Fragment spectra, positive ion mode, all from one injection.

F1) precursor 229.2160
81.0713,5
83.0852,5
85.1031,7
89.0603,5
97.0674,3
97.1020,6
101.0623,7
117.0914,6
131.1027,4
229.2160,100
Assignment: Ion formula C14H29O2+; adduct and structure open. Elutes at 7.2 min.

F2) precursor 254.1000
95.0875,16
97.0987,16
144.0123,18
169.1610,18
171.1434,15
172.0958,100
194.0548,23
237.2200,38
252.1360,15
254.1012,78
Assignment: Formula: undetermined. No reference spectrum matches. Elutes at 7.2 min.

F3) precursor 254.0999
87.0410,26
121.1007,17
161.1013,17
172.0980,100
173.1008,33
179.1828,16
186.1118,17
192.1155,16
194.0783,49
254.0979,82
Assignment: Tentative composition C10H17NNaO5+. Elutes at 7.3 min.

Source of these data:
Species: Homo sapiens
Mass spectrometer: maXis
Study design: MS/MS data were collected from the skin of people living in towns and from surfaces in their homes (walls and floors of living room, bedroom, kitchen and bathroom). The study looks at how urbanization and house features shape the chemistry of skin and the built environment.
Material: skin of right hand
Dataset: Amazon urbanization skin and environmental samples
Keywords: Amazon, skin, environment, urbanization
Repository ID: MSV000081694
